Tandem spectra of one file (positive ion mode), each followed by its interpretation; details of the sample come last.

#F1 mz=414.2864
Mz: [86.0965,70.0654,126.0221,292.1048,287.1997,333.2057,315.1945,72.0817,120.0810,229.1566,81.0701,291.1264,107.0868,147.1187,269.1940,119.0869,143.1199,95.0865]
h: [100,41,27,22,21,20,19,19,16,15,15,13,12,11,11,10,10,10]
By mass alone: 120.0810 C8H10N+, 95.0865 C7H11+, 86.0965 C5H12N+, 81.0701 C6H9+, 72.0817 C4H10N+, 70.0654 C4H8N+. Possible markers: 120.0810 (phenylalanine immonium), 86.0965 (leucine or isoleucine immonium), 70.0654 (proline immonium). Formula: undetermined. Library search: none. RT = 3.0 min

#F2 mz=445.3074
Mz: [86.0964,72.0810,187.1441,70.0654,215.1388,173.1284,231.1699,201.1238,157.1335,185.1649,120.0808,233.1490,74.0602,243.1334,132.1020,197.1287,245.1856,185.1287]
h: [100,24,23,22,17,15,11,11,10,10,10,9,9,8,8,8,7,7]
By mass alone: 120.0808 C8H10N+, 86.0964 C5H12N+, 74.0602 C3H8NO+, 72.0810 C4H10N+, 70.0654 C4H8N+. Possible markers: 86.0964 (leucine or isoleucine immonium), 70.0654 (proline immonium). Ranked ion formulas (unconfirmed): C26H41N2O4+ 0.13. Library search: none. RT = 2.6 min

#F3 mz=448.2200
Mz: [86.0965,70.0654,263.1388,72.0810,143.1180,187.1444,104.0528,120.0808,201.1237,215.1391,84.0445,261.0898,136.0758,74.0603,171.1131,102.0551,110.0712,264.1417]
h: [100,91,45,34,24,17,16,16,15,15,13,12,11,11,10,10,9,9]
Tentative composition C21H30N5O6+. RT = 2.1 min.
Peak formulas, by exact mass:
- m/z 70.0654 C4H8N+
- m/z 72.0810 C4H10N+
- m/z 74.0603 C3H8NO+
- m/z 84.0445 C4H6NO+
- m/z 86.0965 C5H12N+
- m/z 102.0551 C4H8NO2+
- m/z 110.0712 C5H8N3+
- m/z 120.0808 C8H10N+
- m/z 136.0758 C8H10NO+
- m/z 143.1180 C7H15N2O+
- m/z 171.1131 C8H15N2O2+
- m/z 187.1444 C9H19N2O2+
- m/z 201.1237 C9H17N2O3+
- m/z 215.1391 C10H19N2O3+
- m/z 261.0898 C18H13O2+ (loss of C3H17N5O4)
- m/z 263.1388 C14H19N2O3+ (loss of C7H11N3O3)

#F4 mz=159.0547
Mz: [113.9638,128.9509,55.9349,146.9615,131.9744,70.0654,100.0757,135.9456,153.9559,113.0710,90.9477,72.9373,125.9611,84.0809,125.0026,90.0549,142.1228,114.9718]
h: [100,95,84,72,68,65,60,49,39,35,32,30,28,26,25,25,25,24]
By mass alone: 84.0809 C5H10N+. Possible markers: 84.0809 (lysine or pipecolate immonium). Formula: undetermined. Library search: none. RT = 0.7 min

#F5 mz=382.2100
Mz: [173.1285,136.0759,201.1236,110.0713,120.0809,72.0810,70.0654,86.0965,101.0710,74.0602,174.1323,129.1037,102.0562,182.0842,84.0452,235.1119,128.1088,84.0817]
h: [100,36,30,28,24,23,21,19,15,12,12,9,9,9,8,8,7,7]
By mass alone: 120.0809 C8H10N+, 101.0710 C4H9N2O+, 86.0965 C5H12N+, 84.0817 C5H10N+, 84.0452 C4H6NO+, 74.0602 C3H8NO+, 72.0810 C4H10N+, 70.0654 C4H8N+. Possible markers: 120.0809 (phenylalanine immonium), 86.0965 (leucine or isoleucine immonium), 70.0654 (proline immonium). Formula: undetermined. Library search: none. RT = 1.2 min

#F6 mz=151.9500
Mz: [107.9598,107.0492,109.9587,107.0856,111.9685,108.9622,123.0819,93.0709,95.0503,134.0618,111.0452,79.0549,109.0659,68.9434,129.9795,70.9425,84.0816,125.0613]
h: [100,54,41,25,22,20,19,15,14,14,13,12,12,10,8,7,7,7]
Likely inorganic or metal-containing ion. A better scan would help confirm this. RT = 1.6 min

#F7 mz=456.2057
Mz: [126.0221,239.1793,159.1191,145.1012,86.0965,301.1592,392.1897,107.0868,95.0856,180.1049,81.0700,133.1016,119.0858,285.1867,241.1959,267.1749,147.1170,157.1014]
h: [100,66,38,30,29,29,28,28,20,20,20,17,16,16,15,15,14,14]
Mass differences fit CH2O2 + H2O to 392.1897. By mass alone: 157.1014 C12H13+, 147.1170 C11H15+, 145.1012 C11H13+, 133.1016 C10H13+, 119.0858 C9H11+, 95.0856 C7H11+, 86.0965 C5H12N+, 81.0700 C6H9+. Possible markers: 86.0965 (leucine or isoleucine immonium). Formula: undetermined. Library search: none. RT = 3.5 min

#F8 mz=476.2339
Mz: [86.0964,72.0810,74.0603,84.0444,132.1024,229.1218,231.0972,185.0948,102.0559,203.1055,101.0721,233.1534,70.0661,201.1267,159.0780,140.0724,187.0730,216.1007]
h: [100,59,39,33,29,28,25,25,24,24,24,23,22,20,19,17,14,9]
Tentative composition C19H34N5O9+. RT = 1.2 min.
Peak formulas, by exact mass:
- m/z 70.0661 C4H8N+
- m/z 72.0810 C4H10N+
- m/z 74.0603 C3H8NO+
- m/z 84.0444 C4H6NO+
- m/z 86.0964 C5H12N+
- m/z 102.0559 C4H8NO2+
- m/z 132.1024 C6H14NO2+
- m/z 185.0948 C11H11N3+•
- m/z 187.0730 C10H9N3O+•
- m/z 201.1267 C14H17O+
- m/z 229.1218 C15H17O2+
- m/z 231.0972 C9H15N2O5+
- m/z 233.1534 C15H21O2+

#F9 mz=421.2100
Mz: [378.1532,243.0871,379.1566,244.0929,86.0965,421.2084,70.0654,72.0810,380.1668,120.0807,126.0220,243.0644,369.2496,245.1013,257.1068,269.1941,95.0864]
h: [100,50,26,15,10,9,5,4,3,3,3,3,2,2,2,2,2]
By mass alone: 86.0965 C5H12N+, 70.0654 C4H8N+. Formula: undetermined. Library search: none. RT = 3.1 min

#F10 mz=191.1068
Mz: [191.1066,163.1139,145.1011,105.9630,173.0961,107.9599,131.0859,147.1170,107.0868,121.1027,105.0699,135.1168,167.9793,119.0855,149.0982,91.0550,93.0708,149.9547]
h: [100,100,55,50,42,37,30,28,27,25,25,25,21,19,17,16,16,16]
Ion formula C12H15O2+; adduct and structure open. RT = 3.1 min

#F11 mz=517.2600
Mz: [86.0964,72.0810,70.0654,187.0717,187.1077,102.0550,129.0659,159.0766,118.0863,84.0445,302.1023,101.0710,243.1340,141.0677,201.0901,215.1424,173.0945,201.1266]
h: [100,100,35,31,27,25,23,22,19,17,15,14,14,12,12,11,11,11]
By mass alone: 118.0863 C5H12NO2+, 102.0550 C4H8NO2+, 101.0710 C4H9N2O+, 86.0964 C5H12N+, 84.0445 C4H6NO+, 72.0810 C4H10N+, 70.0654 C4H8N+. Possible markers: 86.0964 (leucine or isoleucine immonium), 84.0445 (glutamate or glutamine fragment), 70.0654 (proline immonium). Ranked ion formulas (unconfirmed): C28H38KN4O3+ 0.39. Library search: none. RT = 1.6 min

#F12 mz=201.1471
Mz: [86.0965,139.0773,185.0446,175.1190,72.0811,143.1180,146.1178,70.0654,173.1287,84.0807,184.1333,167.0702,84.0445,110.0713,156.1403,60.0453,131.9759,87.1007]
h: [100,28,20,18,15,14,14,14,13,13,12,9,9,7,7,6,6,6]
Formula: undetermined. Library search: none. RT = 1.7 min

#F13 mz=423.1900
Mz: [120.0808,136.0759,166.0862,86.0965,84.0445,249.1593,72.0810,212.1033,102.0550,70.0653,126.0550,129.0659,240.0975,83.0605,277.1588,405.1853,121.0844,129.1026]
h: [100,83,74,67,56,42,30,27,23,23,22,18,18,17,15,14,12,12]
Likely formula C19H26N4O7 ([M+H]+, ion C19H27N4O7+). RT = 1.6 min.
Peak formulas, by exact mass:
- m/z 70.0653 C4H8N+
- m/z 72.0810 C4H10N+
- m/z 83.0605 C4H7N2+
- m/z 84.0445 C4H6NO+
- m/z 86.0965 C5H12N+
- m/z 102.0550 C4H8NO2+
- m/z 120.0808 C8H10N+
- m/z 126.0550 C6H8NO2+
- m/z 129.0659 C5H9N2O2+
- m/z 129.1026 C6H13N2O+
- m/z 136.0759 C8H10NO+
- m/z 166.0862 C9H12NO2+
- m/z 212.1033 C9H14N3O3+
- m/z 240.0975 C10H14N3O4+ (loss of C9H13NO3)
- m/z 249.1593 C14H21N2O2+ (loss of C5H6N2O5)
- m/z 277.1588 C18H19N3+•
Ranked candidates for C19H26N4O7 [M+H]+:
- Gln-Glu-Phe, NC(=O)CCC(N)C(=O)NC(CCC(=O)O)C(=O)NC(Cc1ccccc1)C(=O)O (0.27)
- Glu-Gln-Phe, NC(=O)CCC(NC(=O)C(N)CCC(=O)O)C(=O)NC(Cc1ccccc1)C(=O)O (0.10)
- other (0.63)

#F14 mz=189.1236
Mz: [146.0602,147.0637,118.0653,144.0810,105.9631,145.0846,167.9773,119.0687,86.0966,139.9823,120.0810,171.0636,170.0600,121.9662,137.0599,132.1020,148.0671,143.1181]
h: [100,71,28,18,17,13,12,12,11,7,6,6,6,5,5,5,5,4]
Likely formula C8H16N2O3 ([M+H]+, ion C8H17N2O3+). Some main peaks are unassigned, so the spectrum may be mixed. RT = 1.1 min

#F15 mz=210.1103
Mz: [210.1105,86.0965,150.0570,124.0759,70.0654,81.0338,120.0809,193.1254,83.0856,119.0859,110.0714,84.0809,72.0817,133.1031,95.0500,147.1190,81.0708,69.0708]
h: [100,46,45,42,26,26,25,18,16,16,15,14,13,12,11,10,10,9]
Likely formula C9H17NO3 ([M+Na]+, ion C9H17NNaO3+). Another ion of the same compound would help confirm this. RT = 2.2 min.
Peak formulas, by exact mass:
- m/z 69.0708 C5H9+ (loss of C4H8NNaO3)
- m/z 70.0654 C4H8N+ (loss of C5H9NaO3)
- m/z 72.0817 C4H10N+ (loss of C5H7NaO3)
- m/z 81.0338 C5H5O+ (loss of C4H12NNaO2)
- m/z 81.0708 C6H9+ (loss of C3H8NNaO3)
- m/z 83.0856 C6H11+ (loss of C3H6NNaO3)
- m/z 84.0809 C5H10N+ (loss of C4H7NaO3)
- m/z 86.0965 C5H12N+ (loss of C4H5NaO3)
- m/z 95.0500 C6H7O+ (loss of C3H10NNaO2)
- m/z 119.0859 C9H11+ (loss of H6NNaO3)
- m/z 120.0809 C8H10N+ (loss of CH7NaO3)
- m/z 124.0759 C7H10NO+ (loss of C2H7NaO2)
- m/z 210.1105 C9H17NNaO3+ (precursor)

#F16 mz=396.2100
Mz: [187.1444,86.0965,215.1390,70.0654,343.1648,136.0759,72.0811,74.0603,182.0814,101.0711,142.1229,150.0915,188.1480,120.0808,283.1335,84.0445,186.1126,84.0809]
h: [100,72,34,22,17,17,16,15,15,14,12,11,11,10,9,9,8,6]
Likely formula C19H29N3O6 ([M+H]+, ion C19H30N3O6+). Likely class: Polypeptides. RT = 1.9 min.
Peak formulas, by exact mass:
- m/z 70.0654 C4H8N+
- m/z 72.0811 C4H10N+
- m/z 74.0603 C3H8NO+
- m/z 84.0445 C4H6NO+
- m/z 84.0809 C5H10N+
- m/z 86.0965 C5H12N+
- m/z 101.0711 C4H9N2O+
- m/z 120.0808 C8H10N+
- m/z 136.0759 C8H10NO+
- m/z 142.1229 C8H16NO+
- m/z 150.0915 C9H12NO+
- m/z 182.0814 C9H12NO3+
- m/z 186.1126 C9H16NO3+
- m/z 187.1444 C9H19N2O2+
- m/z 215.1390 C10H19N2O3+ (loss of C9H11NO3)
- m/z 283.1335 C18H19O3+ (loss of CH11N3O3)
- m/z 343.1648 C19H23N2O4+ (loss of 2 H2O + NH3)
Ranked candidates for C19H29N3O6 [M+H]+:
- Thr-Leu-Tyr, CC(C)CC(NC(=O)C(N)C(C)O)C(=O)NC(Cc1ccc(O)cc1)C(=O)O (0.27)
- Thr-Ile-Tyr, CCC(C)C(NC(=O)C(N)C(C)O)C(=O)NC(Cc1ccc(O)cc1)C(=O)O (0.11)
- other (0.62)

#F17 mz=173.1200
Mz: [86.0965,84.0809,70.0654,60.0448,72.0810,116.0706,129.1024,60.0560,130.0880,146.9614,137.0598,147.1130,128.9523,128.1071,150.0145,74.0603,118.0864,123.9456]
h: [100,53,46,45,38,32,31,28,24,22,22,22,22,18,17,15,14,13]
Formula: undetermined. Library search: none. RT = 0.7 min

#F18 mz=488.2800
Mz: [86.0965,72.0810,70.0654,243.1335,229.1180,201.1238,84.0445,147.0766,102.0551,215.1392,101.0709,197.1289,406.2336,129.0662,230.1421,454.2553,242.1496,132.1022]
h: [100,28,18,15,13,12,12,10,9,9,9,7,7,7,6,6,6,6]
By mass alone: 102.0551 C4H8NO2+, 101.0709 C4H9N2O+, 86.0965 C5H12N+, 84.0445 C4H6NO+, 72.0810 C4H10N+, 70.0654 C4H8N+. Possible markers: 86.0965 (leucine or isoleucine immonium), 70.0654 (proline immonium). Formula: undetermined. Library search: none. RT = 2.0 min

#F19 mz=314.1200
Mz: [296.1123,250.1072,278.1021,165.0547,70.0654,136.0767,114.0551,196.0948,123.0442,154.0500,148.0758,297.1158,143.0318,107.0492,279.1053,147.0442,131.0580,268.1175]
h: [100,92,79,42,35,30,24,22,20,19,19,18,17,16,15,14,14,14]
Tentative composition C12H21NNaO7+. Another ion of the same compound would help confirm this. RT = 0.5 min.
Peak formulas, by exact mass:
- m/z 70.0654 C4H8N+
- m/z 107.0492 C7H7O+
- m/z 114.0551 C5H8NO2+
- m/z 123.0442 C7H7O2+ (loss of C5H14NNaO5)
- m/z 136.0767 C8H10NO+ (loss of C4H11NaO6)
- m/z 143.0318 C4H8NaO4+ (loss of C8H13NO3)
- m/z 147.0442 C9H7O2+ (loss of C3H14NNaO5)
- m/z 148.0758 C9H10NO+ (loss of C3H11NaO6)
- m/z 154.0500 C7H8NO3+ (loss of C5H13NaO4)
- m/z 165.0547 C9H9O3+ (loss of C3H12NNaO4)
- m/z 196.0948 C8H15NNaO3+ (loss of C4H6O4)
- m/z 296.1123 C12H19NNaO6+ (loss of H2O)

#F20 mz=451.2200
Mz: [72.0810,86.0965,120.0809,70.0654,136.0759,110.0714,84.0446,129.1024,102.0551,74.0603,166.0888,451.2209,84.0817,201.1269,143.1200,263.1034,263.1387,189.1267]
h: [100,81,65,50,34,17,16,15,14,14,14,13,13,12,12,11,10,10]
Tentative composition C21H31N4O7+. RT = 2.1 min.
Peak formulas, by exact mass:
- m/z 70.0654 C4H8N+
- m/z 72.0810 C4H10N+
- m/z 74.0603 C3H8NO+
- m/z 84.0446 C4H6NO+
- m/z 84.0817 C5H10N+
- m/z 86.0965 C5H12N+
- m/z 102.0551 C4H8NO2+
- m/z 110.0714 C5H8N3+
- m/z 120.0809 C8H10N+
- m/z 129.1024 C6H13N2O+
- m/z 136.0759 C8H10NO+
- m/z 189.1267 C13H17O+
- m/z 201.1269 C14H17O+
- m/z 263.1034 C13H15N2O4+ (loss of C8H16N2O3)
- m/z 263.1387 C14H19N2O3+ (loss of C7H12N2O4)
- m/z 451.2209 C21H31N4O7+ (precursor)

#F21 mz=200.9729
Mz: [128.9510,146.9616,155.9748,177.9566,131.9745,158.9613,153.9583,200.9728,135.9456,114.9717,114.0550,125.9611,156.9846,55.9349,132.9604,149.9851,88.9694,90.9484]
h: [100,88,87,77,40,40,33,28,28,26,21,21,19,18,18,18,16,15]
Likely inorganic or metal-containing ion. A better scan would help confirm this. RT = 0.1 min

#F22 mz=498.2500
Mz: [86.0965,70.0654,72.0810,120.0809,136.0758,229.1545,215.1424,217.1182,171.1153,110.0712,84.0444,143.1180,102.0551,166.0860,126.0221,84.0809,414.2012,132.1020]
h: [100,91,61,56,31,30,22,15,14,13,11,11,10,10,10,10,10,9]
By mass alone: 120.0809 C8H10N+, 102.0551 C4H8NO2+, 86.0965 C5H12N+, 84.0809 C5H10N+, 84.0444 C4H6NO+, 72.0810 C4H10N+, 70.0654 C4H8N+. Possible markers: 120.0809 (phenylalanine immonium), 86.0965 (leucine or isoleucine immonium), 70.0654 (proline immonium). Formula: undetermined. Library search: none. RT = 2.6 min

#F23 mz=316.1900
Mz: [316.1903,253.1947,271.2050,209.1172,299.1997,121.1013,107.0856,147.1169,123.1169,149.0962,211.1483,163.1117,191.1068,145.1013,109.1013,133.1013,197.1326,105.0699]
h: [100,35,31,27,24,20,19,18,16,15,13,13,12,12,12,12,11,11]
Tentative composition C19H26NO3+. RT = 3.7 min.
Peak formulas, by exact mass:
- m/z 105.0699 C8H9+
- m/z 107.0856 C8H11+
- m/z 109.1013 C8H13+
- m/z 121.1013 C9H13+ (loss of C10H13NO3)
- m/z 123.1169 C9H15+ (loss of C10H11NO3)
- m/z 133.1013 C10H13+ (loss of C9H13NO3)
- m/z 145.1013 C11H13+ (loss of C8H13NO3)
- m/z 147.1169 C11H15+ (loss of C8H11NO3)
- m/z 149.0962 C10H13O+ (loss of C9H13NO2)
- m/z 163.1117 C11H15O+ (loss of C8H11NO2)
- m/z 191.1068 C12H15O2+ (loss of C7H11NO)
- m/z 197.1326 C15H17+ (loss of C4H9NO3)
- m/z 209.1172 C12H17O3+ (loss of C7H9N)
- m/z 211.1483 C16H19+ (loss of C3H7NO3)
- m/z 316.1903 C19H26NO3+ (precursor)

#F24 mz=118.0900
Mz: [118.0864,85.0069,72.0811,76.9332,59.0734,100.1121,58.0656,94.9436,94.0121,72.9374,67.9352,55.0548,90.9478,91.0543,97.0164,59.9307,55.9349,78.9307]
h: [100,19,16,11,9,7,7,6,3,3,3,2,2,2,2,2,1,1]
Formula: undetermined. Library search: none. RT = 0.1 min

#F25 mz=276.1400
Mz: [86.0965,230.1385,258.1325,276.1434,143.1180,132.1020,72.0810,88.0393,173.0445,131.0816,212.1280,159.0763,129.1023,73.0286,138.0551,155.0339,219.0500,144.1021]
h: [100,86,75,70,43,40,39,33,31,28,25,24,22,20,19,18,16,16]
By mass alone: 86.0965 C5H12N+, 73.0286 C3H5O2+, 72.0810 C4H10N+. Possible markers: 86.0965 (leucine or isoleucine immonium). Formula: undetermined. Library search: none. RT = 0.5 min

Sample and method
Source: Mus musculus
Mass spectrometer: Q Exactive
Genotype: Ldlr knockout
Treatment: intermittent hypoxia and hypercapnia
Material: feces
Method: RPLC positive mode Q Exactive
Health: obstructive sleep apnea model
Medium: high-fat diet
Time: age 13.5 weeks
Dataset: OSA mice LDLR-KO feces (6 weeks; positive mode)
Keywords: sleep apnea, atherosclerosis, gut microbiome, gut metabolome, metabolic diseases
